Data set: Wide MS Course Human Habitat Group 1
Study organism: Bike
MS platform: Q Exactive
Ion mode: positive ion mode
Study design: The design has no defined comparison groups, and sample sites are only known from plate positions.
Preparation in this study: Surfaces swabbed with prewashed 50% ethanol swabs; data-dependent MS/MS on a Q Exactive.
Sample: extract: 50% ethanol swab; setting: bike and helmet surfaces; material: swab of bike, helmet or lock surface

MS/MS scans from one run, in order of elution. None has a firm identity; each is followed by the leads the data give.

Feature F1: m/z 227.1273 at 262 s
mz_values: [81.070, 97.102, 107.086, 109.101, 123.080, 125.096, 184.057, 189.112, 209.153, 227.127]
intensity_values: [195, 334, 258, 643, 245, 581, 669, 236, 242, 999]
annotation: ["C6H9+", "C7H13+", "C8H11+", "C8H13+", null, null, null, "C9H17O4+ (loss of C3H2)", null, "C12H19O4+ (precursor)"]
-> Composition C12H19O4+; not identified further.

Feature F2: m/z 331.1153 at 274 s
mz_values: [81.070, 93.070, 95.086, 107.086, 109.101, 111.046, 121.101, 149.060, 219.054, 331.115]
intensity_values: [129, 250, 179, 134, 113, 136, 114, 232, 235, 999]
annotation: ["C6H9+", "C7H9+", "C7H11+", "C8H11+", "C8H13+", null, null, "C9H9O2+", null, "C16H20NaO6+ (precursor)"]
-> Best ion formula, uncertain: C16H20NaO6+.

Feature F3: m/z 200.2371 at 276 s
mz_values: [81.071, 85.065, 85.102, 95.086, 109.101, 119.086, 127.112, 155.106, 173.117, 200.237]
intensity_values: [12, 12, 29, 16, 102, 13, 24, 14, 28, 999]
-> Best ion formula, uncertain: C13H30N+.

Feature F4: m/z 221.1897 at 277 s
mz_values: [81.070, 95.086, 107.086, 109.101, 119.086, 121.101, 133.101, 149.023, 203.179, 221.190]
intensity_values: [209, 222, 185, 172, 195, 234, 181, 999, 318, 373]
annotation: ["C6H9+", "C7H11+", "C8H11+", "C8H13+", "C9H11+", null, "C10H13+ (loss of C5H12O)", null, "C15H23+ (loss of H2O)", "C15H25O+ (precursor)"]
-> Composition C15H25O+; not identified further.

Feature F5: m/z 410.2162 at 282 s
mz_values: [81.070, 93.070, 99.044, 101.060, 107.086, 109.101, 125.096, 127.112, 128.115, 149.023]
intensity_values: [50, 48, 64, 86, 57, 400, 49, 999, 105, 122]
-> Formula candidates: C21H32NO7+ (score 0.36, explains 91%). Fragments with one fitting formula: 127.112 C8H15O+, 109.101 C8H13+, 107.086 C8H11+, 101.060 C5H9O2+, 99.044 C5H7O2+.

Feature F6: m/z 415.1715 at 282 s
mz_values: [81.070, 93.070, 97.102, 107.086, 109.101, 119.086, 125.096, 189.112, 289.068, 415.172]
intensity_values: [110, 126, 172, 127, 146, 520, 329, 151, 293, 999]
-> Formula candidates: C18H27N2O9+ (score 0.23, explains 85%); C21H28NaO7+ (score 0.10, explains 89%). Fragments with one fitting formula: 119.086 C9H11+, 109.101 C8H13+, 107.086 C8H11+, 97.102 C7H13+, 93.070 C7H9+, 81.070 C6H9+.

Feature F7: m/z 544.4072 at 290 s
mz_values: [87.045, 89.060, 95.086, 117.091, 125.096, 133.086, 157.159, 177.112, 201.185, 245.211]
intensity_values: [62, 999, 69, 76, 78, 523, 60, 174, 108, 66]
annotation: ["C4H7O2+", "C4H9O2+", "C7H11+", "C6H13O2+", null, "C6H13O3+", "C10H21O+", "C8H17O4+", "C12H25O2+", "C14H29O3+"]
-> Best ion formula, uncertain: C26H58NO10+. The call may need more than this one scan.

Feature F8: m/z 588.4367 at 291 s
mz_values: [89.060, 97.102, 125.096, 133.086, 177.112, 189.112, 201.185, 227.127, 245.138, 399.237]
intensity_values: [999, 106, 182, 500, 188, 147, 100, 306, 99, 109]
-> Fragments with one fitting formula: 133.086 C6H13O3+, 97.102 C7H13+, 89.060 C4H9O2+. Possible markers: 133.086 (polyethylene glycol unit), 89.060 (polyethylene glycol unit).
